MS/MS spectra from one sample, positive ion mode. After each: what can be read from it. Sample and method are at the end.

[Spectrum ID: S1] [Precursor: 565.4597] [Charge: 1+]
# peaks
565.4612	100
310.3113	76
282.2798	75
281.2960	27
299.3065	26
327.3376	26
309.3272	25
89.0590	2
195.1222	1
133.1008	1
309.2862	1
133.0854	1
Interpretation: Ranked ion formulas (unconfirmed): C33H61N2O5+ (95% of fragment height). If C33H61N2O5+: fragments: 327.3376 C20H43N2O+, 310.3113 C20H40NO+, 309.3272 C20H41N2+, 299.3065 C18H39N2O+, 282.2798 C18H36NO+, 281.2960 C18H37N2+. It comes off at 765 s.

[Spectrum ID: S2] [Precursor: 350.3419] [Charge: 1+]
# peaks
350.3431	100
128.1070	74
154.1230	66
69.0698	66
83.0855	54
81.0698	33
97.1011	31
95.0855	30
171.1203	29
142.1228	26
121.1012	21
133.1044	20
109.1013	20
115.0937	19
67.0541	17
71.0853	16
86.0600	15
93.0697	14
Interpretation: Ion C23H44NO+, likely [M+H]+ of C23H43NO; structure open. (p = 0.78). It comes off at 761 s.
Assigned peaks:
350.3431 = precursor
154.1230 = C9H16NO+
142.1228 = C8H16NO+
128.1070 = C7H14NO+
121.1012 = C9H13+
109.1013 = C8H13+
97.1011 = C7H13+
95.0855 = C7H11+
93.0697 = C7H9+
86.0600 = C4H8NO+
83.0855 = C6H11+
81.0698 = C6H9+
71.0853 = C5H11+
69.0698 = C5H9+
67.0541 = C5H7+

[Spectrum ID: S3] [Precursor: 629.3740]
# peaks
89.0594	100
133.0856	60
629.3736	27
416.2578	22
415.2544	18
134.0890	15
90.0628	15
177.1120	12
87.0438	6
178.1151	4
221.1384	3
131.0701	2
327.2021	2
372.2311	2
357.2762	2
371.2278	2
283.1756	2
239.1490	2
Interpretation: Tentative composition C38H55NaO4P+. Another ion of the same compound would help confirm this. It comes off at 750 s.

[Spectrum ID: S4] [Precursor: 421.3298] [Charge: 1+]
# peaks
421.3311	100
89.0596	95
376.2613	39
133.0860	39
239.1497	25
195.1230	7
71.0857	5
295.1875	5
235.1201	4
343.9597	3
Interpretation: Small ions: 133.0860 C6H13O3+, 89.0596 C4H9O2+, 71.0857 C5H11+. It comes off at 747 s.

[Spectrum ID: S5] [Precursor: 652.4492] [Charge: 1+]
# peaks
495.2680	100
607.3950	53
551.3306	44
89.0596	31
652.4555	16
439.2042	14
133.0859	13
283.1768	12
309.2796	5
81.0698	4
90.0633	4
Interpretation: Small ions: 133.0859 C6H13O3+, 89.0596 C4H9O2+. It comes off at 751 s.

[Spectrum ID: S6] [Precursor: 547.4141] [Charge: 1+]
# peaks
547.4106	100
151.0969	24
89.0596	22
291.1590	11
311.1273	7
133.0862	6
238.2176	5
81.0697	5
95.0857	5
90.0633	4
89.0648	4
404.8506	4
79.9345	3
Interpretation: Ranked ion formulas (unconfirmed): C30H60O6P+ (61% of fragment height). Small ions: 151.0969 C6H15O4+, 133.0862 C6H13O3+, 95.0857 C7H11+, 89.0596 C4H9O2+, 81.0697 C6H9+. It comes off at 748 s.

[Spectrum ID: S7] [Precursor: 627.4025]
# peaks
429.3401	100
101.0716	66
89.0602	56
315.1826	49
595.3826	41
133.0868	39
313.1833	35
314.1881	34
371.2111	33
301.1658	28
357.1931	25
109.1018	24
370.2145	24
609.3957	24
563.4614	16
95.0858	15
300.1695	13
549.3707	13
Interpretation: Ranked ion formulas (unconfirmed): C33H59N2O7S+ (80% of fragment height). Small ions: 109.1018 C8H13+, 101.0716 C4H9N2O+, 95.0858 C7H11+, 89.0602 C4H9O2+. It comes off at 758 s.

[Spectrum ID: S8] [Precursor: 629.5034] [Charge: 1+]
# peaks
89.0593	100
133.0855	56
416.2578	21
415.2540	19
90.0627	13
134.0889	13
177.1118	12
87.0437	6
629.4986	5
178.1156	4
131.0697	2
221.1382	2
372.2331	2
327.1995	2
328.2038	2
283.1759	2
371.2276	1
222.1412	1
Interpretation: [M+NH4]+ of C32H66O10; a weak lead is CCCCCCCCCCCCCCOCCOCCOCCOCCOCCOCCOCCOCCOCCO or something close to it. Likely class: Organooxygen compounds. The selected precursor is its M+1 isotope peak. (p = 0.58). It comes off at 745 s.

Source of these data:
Sample origin: Streptomyces coelicolor
Mass spectrometer: Orbitrap ID-X
This injection: extract: butanol; method: Orbitrap ID-X LC-MS/MS
Project: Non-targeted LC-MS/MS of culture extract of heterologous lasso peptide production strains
